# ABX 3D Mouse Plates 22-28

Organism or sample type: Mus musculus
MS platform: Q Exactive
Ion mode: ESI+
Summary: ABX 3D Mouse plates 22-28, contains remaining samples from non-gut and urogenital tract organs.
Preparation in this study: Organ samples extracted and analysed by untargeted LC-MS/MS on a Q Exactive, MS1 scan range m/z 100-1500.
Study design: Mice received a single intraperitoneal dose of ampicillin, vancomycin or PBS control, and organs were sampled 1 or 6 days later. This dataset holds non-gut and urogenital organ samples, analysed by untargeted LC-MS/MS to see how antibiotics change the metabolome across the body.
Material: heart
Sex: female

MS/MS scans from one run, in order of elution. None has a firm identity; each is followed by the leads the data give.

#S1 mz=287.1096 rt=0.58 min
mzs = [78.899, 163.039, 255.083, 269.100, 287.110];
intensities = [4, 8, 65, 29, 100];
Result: C11H20NaO7+; most likely C11H20O7 as [M+Na]+. No structure assigned.
Annotated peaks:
287.110: precursor
269.100: C11H18NaO6+
255.083: C10H16NaO6+
163.039: C9H7O3+

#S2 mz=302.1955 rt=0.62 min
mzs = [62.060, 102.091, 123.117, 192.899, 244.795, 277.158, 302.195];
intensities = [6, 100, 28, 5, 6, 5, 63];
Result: C15H28NO5+; most likely C15H27NO5 as [M+H]+. No structure assigned.
Possible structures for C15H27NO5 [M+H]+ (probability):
CC1(C)CC(OC(=O)CCC(=O)O)CC(C)(C)N1CCO: 0.51
other: 0.49
Annotated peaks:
302.195: precursor
123.117: C9H15+
102.091: C5H12NO+
62.060: C2H8NO+

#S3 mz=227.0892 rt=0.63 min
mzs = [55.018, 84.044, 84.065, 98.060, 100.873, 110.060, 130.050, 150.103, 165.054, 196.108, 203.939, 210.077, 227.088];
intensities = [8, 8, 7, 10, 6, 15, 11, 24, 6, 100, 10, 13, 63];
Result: By mass alone: 150.103 C8H12N3+, 110.060 C6H8NO+, 98.060 C5H8NO+, 84.044 C4H6NO+, 55.018 C3H3O+. Formula: undetermined. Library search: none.

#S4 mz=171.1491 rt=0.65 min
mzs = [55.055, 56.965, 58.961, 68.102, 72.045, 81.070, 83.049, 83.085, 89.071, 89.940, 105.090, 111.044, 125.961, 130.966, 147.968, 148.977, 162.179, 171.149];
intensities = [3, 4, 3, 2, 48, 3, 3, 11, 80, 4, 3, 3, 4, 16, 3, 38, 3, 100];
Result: [M+H]+ of C9H18N2O; best candidate, uncertain: 3-Cyclohexyl-1,1-dimethylurea, CN(C)C(=O)NC1CCCCC1.
Possible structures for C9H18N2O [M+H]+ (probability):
3-Cyclohexyl-1,1-dimethylurea, CN(C)C(=O)NC1CCCCC1: 0.58
other: 0.42
Annotated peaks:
171.149: precursor
89.071: C3H9N2O+
83.085: C6H11+
72.045: C3H6NO+

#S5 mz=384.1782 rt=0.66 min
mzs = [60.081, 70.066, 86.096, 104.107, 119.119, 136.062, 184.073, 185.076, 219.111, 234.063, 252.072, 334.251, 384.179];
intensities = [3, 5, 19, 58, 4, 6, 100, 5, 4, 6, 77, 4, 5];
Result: A weak lead: LPC 7:1;O, C15H30NO8P, [M+H]+. A better scan would help confirm this.
Annotated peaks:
384.179: precursor
184.073: C5H15NO4P+
104.107: C5H14NO+
86.096: C5H12N+
70.066: C4H8N+

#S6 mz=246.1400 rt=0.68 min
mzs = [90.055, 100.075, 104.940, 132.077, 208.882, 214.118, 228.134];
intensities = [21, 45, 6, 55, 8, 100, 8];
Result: Formula: undetermined. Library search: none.

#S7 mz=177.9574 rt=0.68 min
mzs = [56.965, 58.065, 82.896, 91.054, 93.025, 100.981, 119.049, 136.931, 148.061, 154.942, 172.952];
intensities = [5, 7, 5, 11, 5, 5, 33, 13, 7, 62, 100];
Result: Reads as inorganic or metal-containing ion.

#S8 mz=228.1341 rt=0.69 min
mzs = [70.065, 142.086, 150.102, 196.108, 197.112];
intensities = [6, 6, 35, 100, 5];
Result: Ion formula probably C10H18N3O3+. This ion alone may not settle the call.
Annotated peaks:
196.108: C9H14N3O2+
150.102: C8H12N3+
142.086: C7H12NO2+
70.065: C4H8N+

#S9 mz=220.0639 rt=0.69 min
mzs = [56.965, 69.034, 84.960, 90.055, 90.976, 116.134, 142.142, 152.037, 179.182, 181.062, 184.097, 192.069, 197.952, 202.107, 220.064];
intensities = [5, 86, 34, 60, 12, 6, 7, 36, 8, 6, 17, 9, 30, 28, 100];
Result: Losses from the precursor: CO to 192.069. By mass alone: 90.055 C3H8NO2+, 69.034 C4H5O+. Formula candidates: C8H14NO4S+ (41% of fragment height). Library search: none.

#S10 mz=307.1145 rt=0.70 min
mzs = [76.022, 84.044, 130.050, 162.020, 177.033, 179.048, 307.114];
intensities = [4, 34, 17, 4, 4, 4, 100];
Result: Ion formula probably C14H20NaO6+. This ion alone may not settle the call.

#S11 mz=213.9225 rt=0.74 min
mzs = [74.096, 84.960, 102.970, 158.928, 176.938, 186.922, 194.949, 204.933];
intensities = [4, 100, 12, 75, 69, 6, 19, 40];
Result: Reads as inorganic or metal-containing ion.

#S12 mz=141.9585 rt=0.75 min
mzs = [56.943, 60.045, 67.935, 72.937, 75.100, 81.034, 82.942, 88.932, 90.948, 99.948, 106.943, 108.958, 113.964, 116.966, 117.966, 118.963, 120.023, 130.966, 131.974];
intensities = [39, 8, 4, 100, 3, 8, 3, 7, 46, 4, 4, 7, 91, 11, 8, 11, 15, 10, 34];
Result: Reads as inorganic or metal-containing ion.

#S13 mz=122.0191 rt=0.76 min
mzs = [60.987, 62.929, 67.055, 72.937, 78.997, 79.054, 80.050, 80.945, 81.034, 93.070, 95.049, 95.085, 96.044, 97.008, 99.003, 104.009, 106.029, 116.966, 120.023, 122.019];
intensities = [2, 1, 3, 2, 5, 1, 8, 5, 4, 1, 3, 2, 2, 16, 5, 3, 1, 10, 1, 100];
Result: Losses from the precursor: H2O to 104.009. Formula: undetermined. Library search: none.

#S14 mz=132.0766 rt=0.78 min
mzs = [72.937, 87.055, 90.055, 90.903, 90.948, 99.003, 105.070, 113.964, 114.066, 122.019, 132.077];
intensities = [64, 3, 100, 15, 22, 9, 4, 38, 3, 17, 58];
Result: [M+H]+ of C4H9N3O2; probably Creatine, CN(CC(=O)O)C(=N)N or a near isomer.

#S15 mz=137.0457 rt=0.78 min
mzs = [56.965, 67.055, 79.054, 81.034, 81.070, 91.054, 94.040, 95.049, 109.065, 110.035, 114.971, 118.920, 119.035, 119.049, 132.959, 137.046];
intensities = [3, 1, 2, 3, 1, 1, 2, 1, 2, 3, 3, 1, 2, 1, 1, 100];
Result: C5H5N4O+; most likely C5H4N4O as [M+H]+. No structure assigned.

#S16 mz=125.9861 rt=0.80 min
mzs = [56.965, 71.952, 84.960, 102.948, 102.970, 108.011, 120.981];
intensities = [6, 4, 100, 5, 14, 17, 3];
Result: Reads as inorganic or metal-containing ion. A better scan would help confirm this.

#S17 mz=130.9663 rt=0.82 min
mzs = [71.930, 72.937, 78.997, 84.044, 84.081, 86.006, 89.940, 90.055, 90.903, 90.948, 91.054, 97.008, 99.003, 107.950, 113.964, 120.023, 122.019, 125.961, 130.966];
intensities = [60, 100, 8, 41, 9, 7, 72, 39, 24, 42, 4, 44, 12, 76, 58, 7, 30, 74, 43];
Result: Probably not a sample metabolite as such: iron adduct ion, FeC2H5NO2+.

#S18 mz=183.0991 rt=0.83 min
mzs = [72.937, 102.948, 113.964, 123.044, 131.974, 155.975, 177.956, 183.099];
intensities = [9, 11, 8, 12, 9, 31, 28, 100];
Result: Reads as inorganic or metal-containing ion. A better scan would help confirm this.

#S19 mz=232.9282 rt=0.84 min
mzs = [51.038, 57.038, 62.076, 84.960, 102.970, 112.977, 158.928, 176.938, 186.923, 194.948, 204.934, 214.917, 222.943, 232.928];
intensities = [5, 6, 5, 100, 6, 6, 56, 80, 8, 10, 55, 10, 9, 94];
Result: Reads as inorganic or metal-containing ion.
